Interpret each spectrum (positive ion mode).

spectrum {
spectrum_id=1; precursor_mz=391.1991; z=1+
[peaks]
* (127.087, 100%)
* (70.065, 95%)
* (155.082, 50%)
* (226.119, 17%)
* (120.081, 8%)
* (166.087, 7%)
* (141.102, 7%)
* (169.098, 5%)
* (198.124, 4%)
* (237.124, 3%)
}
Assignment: Main product ions: 226.119 C10H16N3O3+, 155.082 C7H11N2O2+, 127.087 C6H11N2O+, 70.065 C4H8N+. [M+H]+ of C19H26N4O5; a weak lead is CC(NC(=O)C1CCCN1C(=O)CN)C(=O)NC(Cc1ccccc1)C(=O)O or something close to it. Estimated probability 0.50. Observed at 199 s.
Chance of each structure for C19H26N4O5 [M+H]+: CC(NC(=O)C1CCCN1C(=O)CN)C(=O)NC(Cc1ccccc1)C(=O)O 34%; CC(NC(=O)C(Cc1ccccc1)NC(=O)C1CCCN1C(=O)CN)C(=O)O (in silico) 4%; not listed 62%

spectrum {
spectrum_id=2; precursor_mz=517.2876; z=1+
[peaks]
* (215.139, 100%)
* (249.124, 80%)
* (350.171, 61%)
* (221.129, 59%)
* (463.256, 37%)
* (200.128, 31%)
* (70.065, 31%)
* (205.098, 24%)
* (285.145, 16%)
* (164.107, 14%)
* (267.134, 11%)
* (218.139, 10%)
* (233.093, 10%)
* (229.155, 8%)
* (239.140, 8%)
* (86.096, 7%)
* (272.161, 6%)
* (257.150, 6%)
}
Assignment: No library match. Candidate ion formulas, none certain: C23H41N4O9+ 0.15. Neutral losses: 3 H2O to 463.256. Low-mass fragments fit 164.107 C10H14NO+, 86.096 C5H12N+, 70.065 C4H8N+. Observed at 199 s.

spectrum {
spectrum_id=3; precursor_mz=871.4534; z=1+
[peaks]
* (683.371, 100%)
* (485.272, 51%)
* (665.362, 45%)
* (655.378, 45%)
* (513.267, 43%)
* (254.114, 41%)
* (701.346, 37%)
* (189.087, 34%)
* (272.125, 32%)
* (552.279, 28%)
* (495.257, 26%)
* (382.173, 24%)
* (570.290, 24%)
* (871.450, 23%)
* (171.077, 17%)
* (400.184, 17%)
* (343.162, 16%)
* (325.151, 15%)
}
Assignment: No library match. No confident formula. Low-mass fragments fit 171.077 C7H11N2O3+. Observed at 201 s.

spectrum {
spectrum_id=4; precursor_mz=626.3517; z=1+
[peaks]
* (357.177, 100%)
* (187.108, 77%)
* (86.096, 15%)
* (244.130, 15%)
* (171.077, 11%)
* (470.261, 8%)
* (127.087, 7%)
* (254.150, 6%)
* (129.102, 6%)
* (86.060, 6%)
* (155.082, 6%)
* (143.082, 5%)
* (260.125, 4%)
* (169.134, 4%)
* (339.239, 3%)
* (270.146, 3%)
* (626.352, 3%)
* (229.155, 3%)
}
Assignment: Likely formula C28H47N7O9 ([M+H]+, ion C28H48N7O9+). This scan alone may not settle the call. Estimated probability 0.88. Observed at 202 s.

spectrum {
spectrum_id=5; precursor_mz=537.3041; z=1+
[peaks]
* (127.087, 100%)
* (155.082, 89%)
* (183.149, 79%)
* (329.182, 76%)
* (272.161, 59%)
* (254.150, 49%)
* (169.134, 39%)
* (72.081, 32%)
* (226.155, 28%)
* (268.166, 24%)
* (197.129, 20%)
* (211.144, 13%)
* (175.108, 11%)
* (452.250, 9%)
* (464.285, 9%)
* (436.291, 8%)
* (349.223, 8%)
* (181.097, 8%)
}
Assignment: Main product ions: 155.082 C7H11N2O2+, 127.087 C6H11N2O+. Likely formula C25H40N6O7 ([M+H]+, ion C25H41N6O7+). Estimated probability 0.85. Observed at 202 s.

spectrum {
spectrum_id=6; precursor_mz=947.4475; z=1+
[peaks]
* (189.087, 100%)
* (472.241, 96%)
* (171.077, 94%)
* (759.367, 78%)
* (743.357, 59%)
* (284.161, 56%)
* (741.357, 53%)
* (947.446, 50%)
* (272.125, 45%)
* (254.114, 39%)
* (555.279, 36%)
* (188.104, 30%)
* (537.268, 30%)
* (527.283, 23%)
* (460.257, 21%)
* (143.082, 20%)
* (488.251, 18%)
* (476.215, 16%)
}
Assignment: Main product ions: 189.087 C7H13N2O4+, 171.077 C7H11N2O3+. [M+H]+ of C42H62N10O15; a weak lead is CC(C)CC(NC(=O)CNC(=O)C1CC(O)CN1C(=O)C(NC(=O)CNC(=O)C1CC(O)CN1C(=O)C(Cc1ccccc1)NC(=O)CN)C(C)O)C(=O)N1CC(O)CC1C(=O)NCC(=O)O or something close to it. Class: Carboxylic acids and derivatives. Estimated probability 0.54. Observed at 205 s.
Chance of each structure for C42H62N10O15 [M+H]+: CC(C)CC(NC(=O)CNC(=O)C1CC(O)CN1C(=O)C(NC(=O)CNC(=O)C1CC(O)CN1C(=O)C(Cc1ccccc1)NC(=O)CN)C(C)O)C(=O)N1CC(O)CC1C(=O)NCC(=O)O 54%; not listed 46%

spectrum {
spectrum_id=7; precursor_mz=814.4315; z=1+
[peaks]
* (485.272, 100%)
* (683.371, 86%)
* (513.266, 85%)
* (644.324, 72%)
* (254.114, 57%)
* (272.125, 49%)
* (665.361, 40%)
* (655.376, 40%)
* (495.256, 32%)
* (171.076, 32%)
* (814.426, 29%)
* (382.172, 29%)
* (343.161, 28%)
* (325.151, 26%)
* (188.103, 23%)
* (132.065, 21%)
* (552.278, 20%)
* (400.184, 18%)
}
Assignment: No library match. No confident formula. Low-mass fragments fit 171.076 C7H11N2O3+, 132.065 C5H10NO3+. Observed at 205 s.

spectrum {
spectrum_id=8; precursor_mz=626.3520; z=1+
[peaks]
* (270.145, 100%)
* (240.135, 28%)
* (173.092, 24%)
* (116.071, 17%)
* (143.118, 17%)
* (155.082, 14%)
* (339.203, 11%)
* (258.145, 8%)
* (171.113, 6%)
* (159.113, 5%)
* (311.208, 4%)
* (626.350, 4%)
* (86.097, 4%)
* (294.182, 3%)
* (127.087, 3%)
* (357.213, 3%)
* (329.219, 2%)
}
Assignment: Peaks explained: 240.135 C11H18N3O3+, 173.092 C7H13N2O3+, 116.071 C5H10NO2+. Likely formula C28H47N7O9 ([M+H]+, ion C28H48N7O9+). Class: Polypeptides. Estimated probability 0.76. Observed at 208 s.

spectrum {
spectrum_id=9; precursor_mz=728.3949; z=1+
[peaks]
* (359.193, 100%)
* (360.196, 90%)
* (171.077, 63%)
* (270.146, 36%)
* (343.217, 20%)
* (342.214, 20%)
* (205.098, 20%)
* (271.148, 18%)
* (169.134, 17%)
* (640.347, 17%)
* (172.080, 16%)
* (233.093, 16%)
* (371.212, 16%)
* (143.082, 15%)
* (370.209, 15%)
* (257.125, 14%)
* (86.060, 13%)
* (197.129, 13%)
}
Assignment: Assigned ions: 343.217 C24H27N2+, 205.098 C11H13N2O2+, 171.077 C7H11N2O3+, 169.134 C9H17N2O+. Likely formula C31H53N9O11 ([M+H]+, ion C31H54N9O11+). Estimated probability 0.74. Observed at 208 s.

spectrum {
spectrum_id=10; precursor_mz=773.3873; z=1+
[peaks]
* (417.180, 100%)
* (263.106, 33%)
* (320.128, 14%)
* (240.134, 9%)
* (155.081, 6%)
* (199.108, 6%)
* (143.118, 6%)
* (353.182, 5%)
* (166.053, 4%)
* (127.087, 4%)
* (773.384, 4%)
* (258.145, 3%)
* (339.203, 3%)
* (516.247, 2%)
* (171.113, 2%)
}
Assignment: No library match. No confident formula. Low-mass fragments fit 155.081 C7H11N2O2+, 143.118 C7H15N2O+. Observed at 208 s.

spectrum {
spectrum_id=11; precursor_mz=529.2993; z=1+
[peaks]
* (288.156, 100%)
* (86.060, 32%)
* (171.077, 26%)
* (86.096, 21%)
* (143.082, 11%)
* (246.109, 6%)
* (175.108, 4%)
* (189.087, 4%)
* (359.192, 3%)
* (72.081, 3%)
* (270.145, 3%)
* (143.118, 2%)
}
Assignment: Fragments: 288.156 C12H22N3O5+, 171.077 C7H11N2O3+, 86.060 C4H8NO+. Likely formula C23H40N6O8 ([M+H]+, ion C23H41N6O8+). Estimated probability 0.73. Observed at 209 s.

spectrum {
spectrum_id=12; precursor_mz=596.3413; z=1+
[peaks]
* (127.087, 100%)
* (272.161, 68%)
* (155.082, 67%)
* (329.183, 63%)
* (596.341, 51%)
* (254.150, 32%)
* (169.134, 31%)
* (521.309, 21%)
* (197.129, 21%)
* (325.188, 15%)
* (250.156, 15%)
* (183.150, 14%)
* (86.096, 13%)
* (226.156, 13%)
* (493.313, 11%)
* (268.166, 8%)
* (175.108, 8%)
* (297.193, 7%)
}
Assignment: Assigned ions: 155.082 C7H11N2O2+, 127.087 C6H11N2O+. Likely formula C27H45N7O8 ([M+H]+, ion C27H46N7O8+). Estimated probability 0.77. Observed at 209 s.

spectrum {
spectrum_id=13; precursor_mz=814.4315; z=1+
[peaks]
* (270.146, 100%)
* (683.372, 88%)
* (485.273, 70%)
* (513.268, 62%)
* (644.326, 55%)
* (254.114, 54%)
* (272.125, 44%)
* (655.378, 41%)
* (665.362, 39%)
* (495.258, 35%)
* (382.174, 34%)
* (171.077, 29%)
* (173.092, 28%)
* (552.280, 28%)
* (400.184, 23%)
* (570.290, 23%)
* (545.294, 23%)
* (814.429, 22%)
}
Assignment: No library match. No confident formula. Low-mass fragments fit 173.092 C7H13N2O3+, 171.077 C7H11N2O3+. Observed at 210 s.

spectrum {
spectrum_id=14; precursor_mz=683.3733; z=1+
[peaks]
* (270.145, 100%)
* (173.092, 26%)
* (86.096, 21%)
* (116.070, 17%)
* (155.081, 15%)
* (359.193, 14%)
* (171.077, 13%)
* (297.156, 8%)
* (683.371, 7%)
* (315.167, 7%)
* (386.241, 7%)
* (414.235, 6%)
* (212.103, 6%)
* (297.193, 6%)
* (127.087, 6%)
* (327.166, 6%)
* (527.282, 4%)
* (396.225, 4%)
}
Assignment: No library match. No confident formula. Low-mass fragments fit 173.092 C7H13N2O3+, 171.077 C7H11N2O3+, 155.081 C7H11N2O2+, 116.070 C5H10NO2+, 86.096 C5H12N+. Observed at 211 s.

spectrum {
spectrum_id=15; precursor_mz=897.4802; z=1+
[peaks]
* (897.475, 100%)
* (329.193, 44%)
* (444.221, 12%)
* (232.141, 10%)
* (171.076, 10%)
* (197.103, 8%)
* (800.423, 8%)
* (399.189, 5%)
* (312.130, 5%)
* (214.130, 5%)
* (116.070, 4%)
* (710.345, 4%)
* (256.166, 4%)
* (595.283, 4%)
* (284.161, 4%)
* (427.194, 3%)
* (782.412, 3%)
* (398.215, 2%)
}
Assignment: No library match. No confident formula. Low-mass fragments fit 171.076 C7H11N2O3+, 116.070 C5H10NO2+. Observed at 211 s.

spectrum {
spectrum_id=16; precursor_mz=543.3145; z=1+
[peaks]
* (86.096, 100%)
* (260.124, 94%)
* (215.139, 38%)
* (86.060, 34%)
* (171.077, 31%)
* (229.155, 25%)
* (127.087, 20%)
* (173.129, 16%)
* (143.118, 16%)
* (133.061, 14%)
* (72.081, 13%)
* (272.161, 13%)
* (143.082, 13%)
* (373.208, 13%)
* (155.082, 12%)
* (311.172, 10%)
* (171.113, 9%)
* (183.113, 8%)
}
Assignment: Likely formula C24H42N6O8 ([M+H]+, ion C24H43N6O8+). Class: Carboxylic acids and derivatives. This scan alone may not settle the call. Estimated probability 0.92. Observed at 213 s.

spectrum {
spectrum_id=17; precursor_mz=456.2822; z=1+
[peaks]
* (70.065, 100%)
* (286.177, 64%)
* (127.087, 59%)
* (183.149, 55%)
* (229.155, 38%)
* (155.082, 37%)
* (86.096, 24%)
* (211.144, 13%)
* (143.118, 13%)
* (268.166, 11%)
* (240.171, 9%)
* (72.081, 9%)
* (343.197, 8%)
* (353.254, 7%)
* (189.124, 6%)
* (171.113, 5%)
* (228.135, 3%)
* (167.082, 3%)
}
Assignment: Assigned ions: 286.177 C13H24N3O4+, 127.087 C6H11N2O+, 70.065 C4H8N+. [M+H]+ of C21H37N5O6; a weak lead is CCC(C)C(NC(=O)CNC(=O)C(CC(C)C)NC(=O)C1CCCN1C(=O)CN)C(=O)O or something close to it. Class: Polypeptides. Estimated probability 0.51. Observed at 213 s.

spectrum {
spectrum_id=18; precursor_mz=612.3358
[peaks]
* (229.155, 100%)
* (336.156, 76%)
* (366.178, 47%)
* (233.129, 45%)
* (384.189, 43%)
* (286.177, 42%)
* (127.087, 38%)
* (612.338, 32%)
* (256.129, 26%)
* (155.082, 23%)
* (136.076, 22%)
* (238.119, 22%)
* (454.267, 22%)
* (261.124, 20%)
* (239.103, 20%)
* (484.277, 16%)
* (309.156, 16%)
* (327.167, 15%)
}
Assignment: Peaks explained: 384.189 C16H26N5O6+, 233.129 C13H17N2O2+, 229.155 C11H21N2O3+, 127.087 C6H11N2O+. Ion formula probably C27H46N7O9+. Estimated probability 0.77. Observed at 213 s.

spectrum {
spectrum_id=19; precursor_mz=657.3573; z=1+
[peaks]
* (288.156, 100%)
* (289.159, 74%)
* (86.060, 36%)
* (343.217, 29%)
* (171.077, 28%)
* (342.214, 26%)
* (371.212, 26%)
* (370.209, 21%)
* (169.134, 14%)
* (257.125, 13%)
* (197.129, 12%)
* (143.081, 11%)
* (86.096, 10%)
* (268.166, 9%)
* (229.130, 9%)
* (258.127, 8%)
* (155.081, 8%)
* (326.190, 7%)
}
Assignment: Fragments: 343.217 C24H27N2+, 257.125 C10H17N4O4+, 197.129 C10H17N2O2+, 171.077 C7H11N2O3+, 169.134 C9H17N2O+, 86.060 C4H8NO+. Likely formula C28H48N8O10 ([M+H]+, ion C28H49N8O10+). Estimated probability 0.74. Observed at 216 s.

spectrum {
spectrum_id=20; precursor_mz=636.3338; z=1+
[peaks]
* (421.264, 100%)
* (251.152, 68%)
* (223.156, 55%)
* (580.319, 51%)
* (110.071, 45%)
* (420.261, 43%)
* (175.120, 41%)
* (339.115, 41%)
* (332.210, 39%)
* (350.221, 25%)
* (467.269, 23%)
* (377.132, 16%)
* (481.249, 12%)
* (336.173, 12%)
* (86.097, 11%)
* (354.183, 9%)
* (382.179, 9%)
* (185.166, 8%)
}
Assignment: Likely formula C27H47N7O9 ([M+Na]+, ion C27H47N7NaO9+). This scan alone may not settle the call. Estimated probability 0.84. Observed at 217 s.

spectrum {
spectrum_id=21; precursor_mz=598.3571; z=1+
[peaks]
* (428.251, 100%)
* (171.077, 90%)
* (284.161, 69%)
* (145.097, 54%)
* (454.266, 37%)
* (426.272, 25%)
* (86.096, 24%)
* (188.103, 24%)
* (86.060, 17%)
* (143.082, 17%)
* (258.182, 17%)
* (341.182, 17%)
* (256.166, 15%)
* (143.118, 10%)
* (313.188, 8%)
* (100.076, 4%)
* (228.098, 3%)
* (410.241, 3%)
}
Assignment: Fragments: 428.251 C19H34N5O6+, 171.077 C7H11N2O3+. Likely formula C27H47N7O8 ([M+H]+, ion C27H48N7O8+). Estimated probability 0.82. Observed at 217 s.

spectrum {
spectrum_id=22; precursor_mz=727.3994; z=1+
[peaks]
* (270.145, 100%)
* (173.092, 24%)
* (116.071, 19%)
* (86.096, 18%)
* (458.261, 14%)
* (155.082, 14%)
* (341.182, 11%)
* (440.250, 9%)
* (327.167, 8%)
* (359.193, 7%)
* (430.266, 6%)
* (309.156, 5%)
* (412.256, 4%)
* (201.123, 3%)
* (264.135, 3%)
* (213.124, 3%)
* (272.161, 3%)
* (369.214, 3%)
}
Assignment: Ion formula probably C32H55N8O11+. This scan alone may not settle the call. Estimated probability 0.66. Observed at 217 s.

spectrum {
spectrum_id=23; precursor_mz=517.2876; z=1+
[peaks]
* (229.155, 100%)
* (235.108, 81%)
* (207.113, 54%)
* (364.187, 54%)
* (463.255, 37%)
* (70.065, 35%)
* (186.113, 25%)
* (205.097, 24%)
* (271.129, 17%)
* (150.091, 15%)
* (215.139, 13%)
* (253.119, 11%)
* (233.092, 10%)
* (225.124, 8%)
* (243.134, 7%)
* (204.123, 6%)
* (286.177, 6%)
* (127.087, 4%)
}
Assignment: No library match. Candidate ion formulas, none certain: C23H41N4O9+ 0.17. Neutral losses: 3 H2O to 463.255. Low-mass fragments fit 150.091 C9H12NO+, 70.065 C4H8N+. Observed at 218 s.

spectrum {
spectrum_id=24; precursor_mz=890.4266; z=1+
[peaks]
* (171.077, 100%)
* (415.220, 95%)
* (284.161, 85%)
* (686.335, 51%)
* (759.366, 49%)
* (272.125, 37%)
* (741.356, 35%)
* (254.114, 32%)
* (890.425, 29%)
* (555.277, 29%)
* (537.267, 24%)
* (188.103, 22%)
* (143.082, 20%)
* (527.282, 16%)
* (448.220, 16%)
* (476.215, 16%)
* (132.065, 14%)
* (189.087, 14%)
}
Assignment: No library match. No confident formula. Low-mass fragments fit 171.077 C7H11N2O3+, 143.082 C6H11N2O2+, 132.065 C5H10NO3+. Observed at 219 s.

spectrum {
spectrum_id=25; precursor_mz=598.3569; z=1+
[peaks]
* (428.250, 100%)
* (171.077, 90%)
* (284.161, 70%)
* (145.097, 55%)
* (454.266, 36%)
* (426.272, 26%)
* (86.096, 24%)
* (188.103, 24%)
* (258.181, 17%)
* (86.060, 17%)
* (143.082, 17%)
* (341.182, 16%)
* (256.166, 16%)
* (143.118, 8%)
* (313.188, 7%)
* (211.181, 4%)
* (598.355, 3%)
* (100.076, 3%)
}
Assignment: Likely formula C27H47N7O8 ([M+H]+, ion C27H48N7O8+). Estimated probability 0.82. Observed at 221 s.

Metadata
Organism: Burkholderia
Instrument: Orbitrap ID-X
Study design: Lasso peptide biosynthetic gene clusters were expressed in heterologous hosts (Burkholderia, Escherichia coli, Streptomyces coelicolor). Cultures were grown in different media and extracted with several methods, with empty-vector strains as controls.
Run details: medium: 2S4G; extract: butanol; method: Orbitrap ID-X LC-MS/MS
Study: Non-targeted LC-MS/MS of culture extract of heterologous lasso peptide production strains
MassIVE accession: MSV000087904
